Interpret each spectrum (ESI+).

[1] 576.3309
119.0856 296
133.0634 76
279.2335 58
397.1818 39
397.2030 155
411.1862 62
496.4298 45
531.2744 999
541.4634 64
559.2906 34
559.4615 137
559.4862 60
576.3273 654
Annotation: Mass differences fit C2H7N to 531.2744. Low-mass fragments fit 119.0856 C9H11+. Formula: undetermined. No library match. RT = 221 s

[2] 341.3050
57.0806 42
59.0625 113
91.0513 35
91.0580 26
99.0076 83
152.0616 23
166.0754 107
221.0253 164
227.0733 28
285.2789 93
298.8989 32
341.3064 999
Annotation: Ion formula probably C21H41O3+. This scan alone may not settle the call. RT = 227 s

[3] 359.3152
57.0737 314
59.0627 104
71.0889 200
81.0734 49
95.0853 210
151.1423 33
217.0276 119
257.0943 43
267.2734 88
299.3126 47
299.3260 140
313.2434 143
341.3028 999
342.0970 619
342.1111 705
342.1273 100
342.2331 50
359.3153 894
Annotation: Composition C21H43O4+; not identified further. RT = 227 s

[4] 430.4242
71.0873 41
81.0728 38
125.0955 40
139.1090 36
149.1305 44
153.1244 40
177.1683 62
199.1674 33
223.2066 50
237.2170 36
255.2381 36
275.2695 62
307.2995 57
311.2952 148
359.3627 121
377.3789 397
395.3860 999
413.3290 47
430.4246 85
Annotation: Mass differences fit H2O + NH3 to 395.3860. Ranked ion formulas (unconfirmed): C26H56NO3+, score 0.40. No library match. RT = 228 s

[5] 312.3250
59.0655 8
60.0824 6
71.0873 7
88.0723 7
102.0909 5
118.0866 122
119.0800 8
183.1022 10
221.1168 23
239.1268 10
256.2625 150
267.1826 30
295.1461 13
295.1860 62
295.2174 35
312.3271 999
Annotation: Ion formula probably C20H42NO+. The call may need more than this one scan. RT = 229 s

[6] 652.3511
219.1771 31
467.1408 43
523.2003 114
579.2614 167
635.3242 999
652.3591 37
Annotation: Ion formula probably C34H56NO7P2+. RT = 230 s.
Assigned peaks: 467.1408 C22H29O7P2+ | 523.2003 C26H37O7P2+ | 579.2614 C30H45O7P2+ | 635.3242 C34H53O7P2+ | 652.3591 precursor

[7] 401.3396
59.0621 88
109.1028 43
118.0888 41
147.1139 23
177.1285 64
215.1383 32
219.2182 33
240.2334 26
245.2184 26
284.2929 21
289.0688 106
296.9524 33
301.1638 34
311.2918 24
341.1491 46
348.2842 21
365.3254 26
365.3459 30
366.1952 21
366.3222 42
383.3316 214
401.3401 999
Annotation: Ion formula probably C27H45O2+. RT = 233 s

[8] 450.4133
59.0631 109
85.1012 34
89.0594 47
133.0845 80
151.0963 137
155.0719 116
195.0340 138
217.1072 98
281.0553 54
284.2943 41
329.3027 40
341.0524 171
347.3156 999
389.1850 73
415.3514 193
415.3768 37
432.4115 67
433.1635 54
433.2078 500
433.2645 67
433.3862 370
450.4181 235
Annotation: Ion C25H56NO5+, likely [M+NH4]+ of C25H52O5; structure open. RT = 233 s.
Assigned peaks: 151.0963 C6H15O4+ | 347.3156 C20H43O4+ | 433.3862 C25H53O5+ | 450.4181 precursor

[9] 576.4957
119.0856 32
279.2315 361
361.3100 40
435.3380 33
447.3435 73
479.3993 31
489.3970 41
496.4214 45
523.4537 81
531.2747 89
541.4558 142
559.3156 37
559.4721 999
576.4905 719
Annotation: Mass differences fit NH3 to 559.4721. Ranked ion formulas (unconfirmed): C36H66NO4+, score 0.68; C34H67NNaO4+, score 0.09. If right, neutral C36H62O4, [M+NH4]+. Assuming C36H66NO4+: main product ions: 559.4721 C36H63O4+, 523.4537 C36H59O2+, 489.3970 C31H53O4+, 279.2315 C18H31O2+. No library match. RT = 234 s

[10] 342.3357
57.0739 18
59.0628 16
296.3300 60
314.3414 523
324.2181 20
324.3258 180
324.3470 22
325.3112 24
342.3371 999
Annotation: Ion C21H44NO2+, likely [M+H]+ of C21H43NO2; structure open. RT = 238 s.
Assigned peaks: 296.3300 C20H42N+ | 314.3414 C20H44NO+ | 324.3258 C21H42NO+ | 325.3112 C21H41O2+ | 342.3371 precursor

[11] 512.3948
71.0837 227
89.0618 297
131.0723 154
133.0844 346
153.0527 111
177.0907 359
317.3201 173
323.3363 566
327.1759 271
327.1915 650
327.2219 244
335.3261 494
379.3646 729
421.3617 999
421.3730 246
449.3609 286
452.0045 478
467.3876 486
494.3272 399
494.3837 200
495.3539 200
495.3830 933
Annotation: Composition C29H54NO6+; not identified further. This scan alone may not settle the call. RT = 239 s

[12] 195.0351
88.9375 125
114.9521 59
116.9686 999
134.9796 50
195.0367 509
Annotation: Likely inorganic or metal-containing ion. RT = 240 s

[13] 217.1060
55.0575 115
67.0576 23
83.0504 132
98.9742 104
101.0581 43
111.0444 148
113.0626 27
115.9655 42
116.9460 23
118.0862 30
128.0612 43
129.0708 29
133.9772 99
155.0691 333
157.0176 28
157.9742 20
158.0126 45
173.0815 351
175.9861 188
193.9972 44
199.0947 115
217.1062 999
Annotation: Likely Lactone G (AA-DEG), O=C1CCCCC(=O)OCCOCCO1 or a close isomer (C10H16O5, [M+H]+). RT = 240 s

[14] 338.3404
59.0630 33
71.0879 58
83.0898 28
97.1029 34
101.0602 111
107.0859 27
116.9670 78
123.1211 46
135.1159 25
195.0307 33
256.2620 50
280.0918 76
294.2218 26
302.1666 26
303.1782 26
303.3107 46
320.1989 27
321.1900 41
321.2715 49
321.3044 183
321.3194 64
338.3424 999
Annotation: Ion formula probably C22H44NO+. RT = 241 s

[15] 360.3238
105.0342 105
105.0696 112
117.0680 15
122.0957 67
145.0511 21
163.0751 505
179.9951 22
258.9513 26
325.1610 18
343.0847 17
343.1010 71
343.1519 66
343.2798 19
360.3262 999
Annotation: Composition C24H42NO+; not identified further. RT = 241 s

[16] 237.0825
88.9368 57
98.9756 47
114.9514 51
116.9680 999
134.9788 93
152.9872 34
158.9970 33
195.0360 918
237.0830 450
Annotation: Reads as calcium adduct ion (CaC8H21O3S+). RT = 242 s

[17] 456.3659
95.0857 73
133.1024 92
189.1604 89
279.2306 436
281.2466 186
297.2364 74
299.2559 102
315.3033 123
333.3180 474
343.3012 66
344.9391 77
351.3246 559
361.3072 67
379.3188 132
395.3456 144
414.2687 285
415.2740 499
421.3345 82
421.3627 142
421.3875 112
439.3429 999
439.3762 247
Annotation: Ion C26H50NO5+, likely [M+NH4]+ of C26H46O5; structure open. RT = 249 s.
Chance of each structure for C26H46O5 [M+NH4]+: CCCCCCCCCCCCCCCCCC=C1CC(CO)(COC(C)=O)OC1=O 23% | other 77%
Assigned peaks: 95.0857 C7H11+ | 133.1024 C10H13+ | 279.2306 C18H31O2+ | 281.2466 C18H33O2+ | 315.3033 C23H39+ | 333.3180 C23H41O+ | 343.3012 C24H39O+ | 351.3246 C23H43O2+ | 379.3188 C24H43O3+ | 421.3345 C26H45O4+ | 439.3429 C26H47O5+

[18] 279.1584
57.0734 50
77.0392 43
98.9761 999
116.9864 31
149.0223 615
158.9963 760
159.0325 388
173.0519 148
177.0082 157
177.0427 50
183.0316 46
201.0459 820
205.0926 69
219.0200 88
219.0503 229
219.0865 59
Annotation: Ion formula probably C16H23O4+. Possibly formed in the source. Much of the strong signal is not assigned to this ion. RT = 250 s

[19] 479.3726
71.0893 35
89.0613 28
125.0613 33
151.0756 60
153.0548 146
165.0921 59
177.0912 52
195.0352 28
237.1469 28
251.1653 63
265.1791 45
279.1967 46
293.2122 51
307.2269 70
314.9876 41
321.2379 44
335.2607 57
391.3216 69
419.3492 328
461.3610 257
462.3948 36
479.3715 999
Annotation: Ion C29H51O5+, likely [M+H]+ of C29H50O5; structure open. RT = 256 s.
Assigned peaks: 151.0756 C9H11O2+ | 153.0548 C8H9O3+ | 165.0921 C10H13O2+ | 177.0912 C11H13O2+ | 251.1653 C15H23O3+ | 265.1791 C16H25O3+ | 279.1967 C17H27O3+ | 293.2122 C18H29O3+ | 307.2269 C19H31O3+ | 335.2607 C21H35O3+ | 391.3216 C25H43O3+ | 419.3492 C27H47O3+ | 461.3610 C29H49O4+ | 479.3715 precursor

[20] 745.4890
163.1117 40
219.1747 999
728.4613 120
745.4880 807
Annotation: [M+NH4]+ of C44H61N3O6; best candidate, uncertain: CC(C)(C)c1cc(Cn2c(=O)n(Cc3cc(C(C)(C)C)c(O)c(C(C)(C)C)c3)c(=O)n(Cc3cc(C(C)(C)C)c(O)c(C(C)(C)C)c3)c2=O)ccc1O. Likely class: Benzene and substituted derivatives. RT = 258 s.
Chance of each structure for C44H61N3O6 [M+NH4]+: CC(C)(C)c1cc(Cn2c(=O)n(Cc3cc(C(C)(C)C)c(O)c(C(C)(C)C)c3)c(=O)n(Cc3cc(C(C)(C)C)c(O)c(C(C)(C)C)c3)c2=O)ccc1O 67% | other 33%
Assigned peaks: 219.1747 C15H23O+ | 728.4613 C44H62N3O6+ | 745.4880 precursor

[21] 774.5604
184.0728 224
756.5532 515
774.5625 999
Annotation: A weak lead: PC 34:2;O, C42H80NO9P, [M+H]+. This scan alone may not settle the call. RT = 270 s.
Assigned peaks: 184.0728 C5H15NO4P+ | 756.5532 C42H79NO8P+ | 774.5625 precursor

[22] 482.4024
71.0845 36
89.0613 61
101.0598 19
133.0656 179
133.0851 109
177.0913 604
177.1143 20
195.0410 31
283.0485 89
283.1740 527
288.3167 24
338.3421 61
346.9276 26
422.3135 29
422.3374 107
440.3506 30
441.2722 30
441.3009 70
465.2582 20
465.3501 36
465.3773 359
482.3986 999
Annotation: Mass differences fit NH3 to 465.3773. Low-mass fragments fit 71.0845 C5H11+. Formula: undetermined. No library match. RT = 277 s

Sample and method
Organism: Homo sapiens
Clinical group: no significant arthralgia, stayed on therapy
Treatment: before aromatase inhibitor therapy
Method: positive mode
Material: serum
Time: baseline
Data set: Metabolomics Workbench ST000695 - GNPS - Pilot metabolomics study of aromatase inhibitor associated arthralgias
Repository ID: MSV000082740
